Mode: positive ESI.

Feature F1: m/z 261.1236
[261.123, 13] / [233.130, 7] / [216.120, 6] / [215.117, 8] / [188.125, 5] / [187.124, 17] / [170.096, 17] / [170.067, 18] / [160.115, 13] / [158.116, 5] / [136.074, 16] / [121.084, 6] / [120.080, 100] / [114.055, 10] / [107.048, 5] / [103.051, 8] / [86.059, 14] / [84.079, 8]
Likely formula C14H16N2O3 ([M+H]+, ion C14H17N2O3+). A better scan would help confirm this. (p = 0.73). Elutes at 151 s.
Peak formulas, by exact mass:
261.123 = C14H17N2O3+ precursor
215.117 = C13H15N2O+ (loss of CH2O2)
170.096 = C12H12N+ (loss of C2H5NO3)
136.074 = C8H10NO+
120.080 = C8H10N+
114.055 = C5H8NO2+
107.048 = C7H7O+
86.059 = C4H8NO+
84.079 = C5H10N+

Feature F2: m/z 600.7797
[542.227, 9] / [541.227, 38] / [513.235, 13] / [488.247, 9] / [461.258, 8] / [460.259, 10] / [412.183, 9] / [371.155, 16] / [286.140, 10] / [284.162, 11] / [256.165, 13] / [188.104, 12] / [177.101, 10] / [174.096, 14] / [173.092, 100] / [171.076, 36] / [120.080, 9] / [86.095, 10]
Fragments with one fitting formula: 171.076 C7H11N2O3+, 120.080 C8H10N+. Elutes at 152 s.

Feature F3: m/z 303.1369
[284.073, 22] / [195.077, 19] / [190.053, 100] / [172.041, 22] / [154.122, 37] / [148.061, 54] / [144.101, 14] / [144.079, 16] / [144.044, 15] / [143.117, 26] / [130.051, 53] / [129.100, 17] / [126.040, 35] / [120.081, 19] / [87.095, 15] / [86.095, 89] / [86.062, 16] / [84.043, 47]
Best ion formula, uncertain: C13H23N2O4S+. A better scan would help confirm this. (p = 0.75). Elutes at 155 s.
Peak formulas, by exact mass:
190.053 = C7H12NO3S+
154.122 = C9H16NO+
148.061 = C5H10NO4+
144.101 = C7H14NO2+
144.079 = C10H10N+
144.044 = C9H6NO+
143.117 = C7H15N2O+
86.095 = C5H12N+

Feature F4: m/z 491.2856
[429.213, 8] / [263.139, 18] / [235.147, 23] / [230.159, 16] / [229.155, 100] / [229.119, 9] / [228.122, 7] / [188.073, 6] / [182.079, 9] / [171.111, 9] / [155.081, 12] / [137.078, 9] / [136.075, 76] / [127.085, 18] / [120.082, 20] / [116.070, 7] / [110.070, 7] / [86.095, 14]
Best ion formula, uncertain: C25H39N4O6+. (p = 0.52). Elutes at 155 s.
Peak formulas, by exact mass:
429.213 = C22H29N4O5+ (loss of C3H10O)
235.147 = C18H19+
229.155 = C11H21N2O3+
228.122 = C11H18NO4+
155.081 = C7H11N2O2+
136.075 = C8H10NO+
116.070 = C5H10NO2+
86.095 = C5H12N+
Chance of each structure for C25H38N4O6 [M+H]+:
tyrosyl-l-valyl-l-prolyl-l-leucine, CC(C)CC(NC(=O)C1CCCN1C(=O)C(NC(=O)C(N)Cc1ccc(O)cc1)C(C)C)C(=O)O: 0.34
something else: 0.66

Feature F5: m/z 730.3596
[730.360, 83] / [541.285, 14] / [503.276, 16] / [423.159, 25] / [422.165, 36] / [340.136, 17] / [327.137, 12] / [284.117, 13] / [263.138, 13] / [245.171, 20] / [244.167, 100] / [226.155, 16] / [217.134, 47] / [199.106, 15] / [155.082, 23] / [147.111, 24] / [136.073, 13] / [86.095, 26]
Fragments with one fitting formula: 155.082 C7H11N2O2+. Elutes at 158 s.

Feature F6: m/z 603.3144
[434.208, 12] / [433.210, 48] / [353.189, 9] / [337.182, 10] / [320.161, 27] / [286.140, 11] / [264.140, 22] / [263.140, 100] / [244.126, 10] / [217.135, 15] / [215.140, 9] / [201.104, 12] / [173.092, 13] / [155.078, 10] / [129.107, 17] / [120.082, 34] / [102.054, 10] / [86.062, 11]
Likely formula C29H42N6O8 ([M+H]+, ion C29H43N6O8+). Likely class: Carboxylic acids and derivatives. A better scan would help confirm this. (p = 0.92). Elutes at 159 s.
Peak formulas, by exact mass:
433.210 = C26H29N2O4+
337.182 = C11H25N6O6+
286.140 = C12H20N3O5+
263.140 = C17H17N3+•
244.126 = C8H16N6O3+•
173.092 = C7H13N2O3+
102.054 = C4H8NO2+

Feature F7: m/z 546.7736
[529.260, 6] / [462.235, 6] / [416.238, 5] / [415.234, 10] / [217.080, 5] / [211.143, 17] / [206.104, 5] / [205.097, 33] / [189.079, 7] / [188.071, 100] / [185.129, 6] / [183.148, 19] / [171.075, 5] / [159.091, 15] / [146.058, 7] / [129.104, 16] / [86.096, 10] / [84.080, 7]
Fragments with one fitting formula: 159.091 C10H11N2+, 86.096 C5H12N+, 84.080 C5H10N+. Elutes at 160 s.

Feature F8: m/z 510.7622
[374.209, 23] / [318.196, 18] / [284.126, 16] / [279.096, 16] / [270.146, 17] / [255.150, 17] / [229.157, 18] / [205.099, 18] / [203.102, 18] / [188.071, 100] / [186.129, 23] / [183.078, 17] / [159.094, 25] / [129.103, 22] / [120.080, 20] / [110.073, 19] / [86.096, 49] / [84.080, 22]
Fragments with one fitting formula: 120.080 C8H10N+, 86.096 C5H12N+. Possible markers: 120.080 (phenylalanine immonium), 86.096 (leucine or isoleucine immonium). Elutes at 160 s.

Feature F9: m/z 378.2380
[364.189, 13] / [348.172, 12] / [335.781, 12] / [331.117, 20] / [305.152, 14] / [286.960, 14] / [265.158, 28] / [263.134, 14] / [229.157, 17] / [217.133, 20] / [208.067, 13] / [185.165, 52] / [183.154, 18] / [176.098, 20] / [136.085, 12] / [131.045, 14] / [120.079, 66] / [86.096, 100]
The ion is C20H32N3O4+. A better scan would help confirm this. Elutes at 161 s.

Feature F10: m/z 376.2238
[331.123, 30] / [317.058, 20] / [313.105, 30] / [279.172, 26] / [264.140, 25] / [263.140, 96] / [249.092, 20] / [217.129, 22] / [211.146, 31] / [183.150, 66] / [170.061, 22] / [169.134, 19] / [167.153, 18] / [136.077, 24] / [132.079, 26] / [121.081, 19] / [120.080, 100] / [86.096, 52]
Likely formula C20H29N3O4 ([M+H]+, ion C20H30N3O4+). Elutes at 163 s.

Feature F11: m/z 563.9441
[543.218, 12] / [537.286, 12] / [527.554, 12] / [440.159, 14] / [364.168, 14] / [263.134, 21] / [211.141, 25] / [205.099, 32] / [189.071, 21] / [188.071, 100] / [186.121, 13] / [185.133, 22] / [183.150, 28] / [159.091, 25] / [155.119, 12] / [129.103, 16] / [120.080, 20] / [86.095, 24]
Fragments with one fitting formula: 159.091 C10H11N2+, 120.080 C8H10N+. Possible markers: 159.091 (tryptophan immonium), 120.080 (phenylalanine immonium). Elutes at 164 s.

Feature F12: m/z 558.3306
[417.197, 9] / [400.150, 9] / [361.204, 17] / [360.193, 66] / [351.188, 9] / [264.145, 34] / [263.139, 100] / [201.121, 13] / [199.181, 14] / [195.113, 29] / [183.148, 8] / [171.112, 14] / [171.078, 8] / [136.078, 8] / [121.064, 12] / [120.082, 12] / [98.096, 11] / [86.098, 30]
Likely formula C29H43N5O6 ([M+H]+, ion C29H44N5O6+). A better scan would help confirm this. (p = 0.87). Elutes at 164 s.
Peak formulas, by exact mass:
400.150 = C20H22N3O6+
360.193 = C21H28O5+•
263.139 = C14H19N2O3+
183.148 = C10H19N2O+
171.112 = C8H15N2O2+
121.064 = C8H9O+
98.096 = C6H12N+
Chance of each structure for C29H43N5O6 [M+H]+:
CC(C)C(N)C(=O)NC(C(=O)N1CCCC1C(=O)N1CCCC1C(=O)NC(Cc1ccccc1)C(=O)O)C(C)C: 0.36
something else: 0.64

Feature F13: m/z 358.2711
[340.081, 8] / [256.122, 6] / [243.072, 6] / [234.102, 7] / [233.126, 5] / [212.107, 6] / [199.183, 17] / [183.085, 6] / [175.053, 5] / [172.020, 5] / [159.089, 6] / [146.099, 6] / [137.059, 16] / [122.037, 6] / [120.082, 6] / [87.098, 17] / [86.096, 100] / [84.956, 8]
Best ion formula, uncertain: C18H36N3O4+. (p = 0.56). Elutes at 165 s.
Peak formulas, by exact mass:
137.059 = C8H9O2+
86.096 = C5H12N+
Chance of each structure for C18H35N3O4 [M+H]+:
Leu-leu-leu, CC(C)CC(N)C(=O)NC(CC(C)C)C(=O)NC(CC(C)C)C(=O)O: 0.23
Ile-Ile-Ile, CCC(C)C(N)C(=O)NC(C(=O)NC(C(=O)O)C(C)CC)C(C)CC: 0.04
something else: 0.73

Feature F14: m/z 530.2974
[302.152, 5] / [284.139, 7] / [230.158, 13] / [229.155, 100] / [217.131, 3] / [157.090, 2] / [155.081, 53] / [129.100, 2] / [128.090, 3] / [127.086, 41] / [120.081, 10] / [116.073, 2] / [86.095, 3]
Likely formula C27H39N5O6 ([M+H]+, ion C27H40N5O6+). Elutes at 170 s.

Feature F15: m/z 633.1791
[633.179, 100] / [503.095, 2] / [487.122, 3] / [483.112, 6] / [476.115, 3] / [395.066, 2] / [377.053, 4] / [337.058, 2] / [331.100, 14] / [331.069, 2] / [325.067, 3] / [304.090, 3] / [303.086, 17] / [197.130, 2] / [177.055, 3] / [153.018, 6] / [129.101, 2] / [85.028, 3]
Fragments with one fitting formula: 85.028 C4H5O2+. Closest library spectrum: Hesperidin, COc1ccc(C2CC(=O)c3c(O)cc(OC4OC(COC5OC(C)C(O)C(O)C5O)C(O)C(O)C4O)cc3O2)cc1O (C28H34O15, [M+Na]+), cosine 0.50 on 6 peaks; too weak to name it. Elutes at 172 s.

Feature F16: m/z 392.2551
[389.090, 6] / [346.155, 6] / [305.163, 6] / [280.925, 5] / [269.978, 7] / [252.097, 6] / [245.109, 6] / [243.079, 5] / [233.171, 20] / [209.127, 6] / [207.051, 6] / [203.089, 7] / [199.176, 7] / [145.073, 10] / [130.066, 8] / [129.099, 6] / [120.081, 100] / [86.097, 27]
Likely formula C21H33N3O4 ([M+H]+, ion C21H34N3O4+). (p = 0.80). Elutes at 178 s.
Peak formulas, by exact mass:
252.097 = C11H14N3O4+
120.081 = C8H10N+
86.097 = C5H12N+
Chance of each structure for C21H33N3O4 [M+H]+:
Phe-Ile-Leu, CCC(C)C(NC(=O)C(N)Cc1ccccc1)C(=O)NC(CC(C)C)C(=O)O: 0.16
Leu-Phe-Leu, CC(C)CC(N)C(=O)NC(Cc1ccccc1)C(=O)NC(CC(C)C)C(=O)O: 0.10
Phe-Ile-Ile, CCC(C)C(NC(=O)C(NC(=O)C(N)Cc1ccccc1)C(C)CC)C(=O)O: 0.10
Leu-Leu-Phe, CC(C)CC(N)C(=O)NC(CC(C)C)C(=O)NC(Cc1ccccc1)C(=O)O: 0.08
Phe-Leu-Ile, CCC(C)C(NC(=O)C(CC(C)C)NC(=O)C(N)Cc1ccccc1)C(=O)O: 0.05
something else: 0.51

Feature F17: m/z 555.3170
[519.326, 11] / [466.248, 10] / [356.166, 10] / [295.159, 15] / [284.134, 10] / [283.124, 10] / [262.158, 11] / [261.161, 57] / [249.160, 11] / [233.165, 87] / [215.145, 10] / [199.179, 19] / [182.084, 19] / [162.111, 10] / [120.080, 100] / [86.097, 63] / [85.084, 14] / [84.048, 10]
Best ion formula, uncertain: C30H43N4O6+. (p = 0.66). Elutes at 183 s.
Peak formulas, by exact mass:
466.248 = C30H32N3O2+ (loss of H11NO4)
295.159 = C10H23N4O6+
262.158 = C19H20N+
249.160 = C14H21N2O2+
199.179 = C11H23N2O+
182.084 = C12H10N2+•
120.080 = C8H10N+
86.097 = C5H12N+

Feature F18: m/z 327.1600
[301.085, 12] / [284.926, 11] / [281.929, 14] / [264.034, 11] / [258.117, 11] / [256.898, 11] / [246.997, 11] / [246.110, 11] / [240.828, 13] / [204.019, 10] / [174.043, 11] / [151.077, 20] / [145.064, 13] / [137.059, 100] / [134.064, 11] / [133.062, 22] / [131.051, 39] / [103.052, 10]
The ion is C20H23O4+. Much of the strong signal is not assigned to this ion. Elutes at 186 s.

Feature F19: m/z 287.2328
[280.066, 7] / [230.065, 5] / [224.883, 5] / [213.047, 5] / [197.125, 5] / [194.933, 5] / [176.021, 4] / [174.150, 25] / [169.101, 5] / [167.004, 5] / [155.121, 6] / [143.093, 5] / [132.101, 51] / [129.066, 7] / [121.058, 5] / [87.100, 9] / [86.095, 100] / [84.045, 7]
Best ion formula, uncertain: C15H31N2O3+. Likely class: Carboxylic acids and derivatives. (p = 0.67). Elutes at 196 s.
Peak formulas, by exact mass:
132.101 = C6H14NO2+
129.066 = C5H9N2O2+
86.095 = C5H12N+
84.045 = C4H6NO+
Chance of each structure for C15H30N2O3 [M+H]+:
CCC(C)C(NC(=O)NC(C)CCCC(C)C)C(=O)O: 0.21
4-methyl-2-(octan-2-ylcarbamoylamino)pentanoic acid, CCCCCCC(C)NC(=O)NC(CC(C)C)C(=O)O: 0.11
CC(C)CCCC(C)NC(=O)NC(CC(C)C)C(=O)O: 0.05
2-(6-methylheptan-2-ylcarbamoylamino)hexanoic acid, CCCCC(NC(=O)NC(C)CCCC(C)C)C(=O)O: 0.04
4-methyl-2-(octylcarbamoylamino)pentanoic acid, CCCCCCCCNC(=O)NC(CC(C)C)C(=O)O: 0.03
something else: 0.56

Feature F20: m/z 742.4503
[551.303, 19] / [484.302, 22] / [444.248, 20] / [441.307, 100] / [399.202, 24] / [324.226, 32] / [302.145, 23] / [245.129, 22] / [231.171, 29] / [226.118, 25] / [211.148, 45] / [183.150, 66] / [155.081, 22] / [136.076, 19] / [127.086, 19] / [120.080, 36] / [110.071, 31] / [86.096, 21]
Best ion formula, uncertain: C38H60N7O8+. (p = 0.80). Elutes at 200 s.
Peak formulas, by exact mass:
444.248 = C24H34N3O5+
324.226 = C17H30N3O3+
302.145 = C11H20N5O5+
231.171 = C14H21N3+•
226.118 = C10H16N3O3+
211.148 = C16H19+
155.081 = C7H11N2O2+
136.076 = C8H10NO+
127.086 = C6H11N2O+
120.080 = C8H10N+
110.071 = C5H8N3+
86.096 = C5H12N+
Chance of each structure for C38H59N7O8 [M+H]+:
CCC(C)C(NC(=O)C(NC(=O)C1CCCN1C(=O)C(Cc1ccccc1)NC(=O)C1CCCN1C(=O)CN)C(C)CC)C(=O)NC(C(=O)O)C(C)C: 0.23
CCC(C)C(NC(=O)C1CCCN1C(=O)C(Cc1ccccc1)NC(=O)C1CCCN1C(=O)CN)C(=O)NC(CC(C)C)C(=O)NC(C(=O)O)C(C)C: 0.14
something else: 0.63

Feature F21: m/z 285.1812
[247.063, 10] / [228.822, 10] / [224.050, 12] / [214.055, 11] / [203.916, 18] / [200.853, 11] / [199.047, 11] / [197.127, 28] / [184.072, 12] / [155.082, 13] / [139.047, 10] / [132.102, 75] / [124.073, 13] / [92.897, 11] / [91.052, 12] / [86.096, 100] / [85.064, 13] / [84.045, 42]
Best ion formula, uncertain: C14H25N2O4+. Likely class: Carboxylic acids and derivatives. (p = 0.65). Elutes at 212 s.
Peak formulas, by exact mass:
197.127 = C10H17N2O2+ (loss of C4H8O2)
184.072 = C9H12O4+•
155.082 = C7H11N2O2+
132.102 = C6H14NO2+
86.096 = C5H12N+
85.064 = C5H9O+

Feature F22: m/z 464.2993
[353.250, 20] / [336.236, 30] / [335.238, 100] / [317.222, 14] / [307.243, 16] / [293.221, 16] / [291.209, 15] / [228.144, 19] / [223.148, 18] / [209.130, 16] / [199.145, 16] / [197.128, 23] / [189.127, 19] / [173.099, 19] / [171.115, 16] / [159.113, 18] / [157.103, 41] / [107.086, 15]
The ion is C26H42NO6+. A better scan would help confirm this. Elutes at 231 s.

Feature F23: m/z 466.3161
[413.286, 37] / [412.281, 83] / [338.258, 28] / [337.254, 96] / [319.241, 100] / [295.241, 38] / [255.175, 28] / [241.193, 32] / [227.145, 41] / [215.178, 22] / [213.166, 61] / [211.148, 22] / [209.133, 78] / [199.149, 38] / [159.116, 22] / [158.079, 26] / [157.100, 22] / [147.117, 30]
The ion is C26H44NO6+. A better scan would help confirm this. Elutes at 253 s.

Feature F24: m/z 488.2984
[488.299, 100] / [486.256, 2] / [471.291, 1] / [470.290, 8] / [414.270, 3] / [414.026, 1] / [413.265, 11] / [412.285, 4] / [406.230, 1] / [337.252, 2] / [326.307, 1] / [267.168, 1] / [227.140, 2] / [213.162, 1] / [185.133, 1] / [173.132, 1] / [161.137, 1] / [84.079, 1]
Tentatively glycocholic acid, CC(CCC(=O)NCC(=O)O)C1CCC2C3C(O)CC4CC(O)CCC4(C)C3CC(O)C12C or a related isomer (C26H43NO6, [M+Na]+). Likely class: Steroids and steroid derivatives. (p = 0.65). Elutes at 254 s.
Peak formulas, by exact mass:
488.299 = C26H43NNaO6+ precursor
413.265 = C24H38NaO4+ (loss of C2H5NO2)
412.285 = C26H38NO3+ (loss of H5NaO3)
337.252 = C24H33O+
227.140 = C14H20NaO+
213.162 = C16H21+
173.132 = C13H17+

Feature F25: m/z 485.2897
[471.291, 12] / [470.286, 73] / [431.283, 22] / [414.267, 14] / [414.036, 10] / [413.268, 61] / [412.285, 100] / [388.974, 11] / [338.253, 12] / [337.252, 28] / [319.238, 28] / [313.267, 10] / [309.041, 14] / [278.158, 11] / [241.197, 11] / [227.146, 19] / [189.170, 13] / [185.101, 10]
Best ion formula, uncertain: C27H42NaO6+. A better scan would help confirm this. Elutes at 255 s.

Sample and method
Source: Lactobacillus vaginalis
Mass spectrometer: maXis
Method: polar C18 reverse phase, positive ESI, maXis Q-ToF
Medium: fecal culture medium with bile salts
Time: 72 h anaerobic incubation
Extract: methanol
Strain: Lactobacillus vaginalis EX336960VC12
Material: bacterial culture
Project: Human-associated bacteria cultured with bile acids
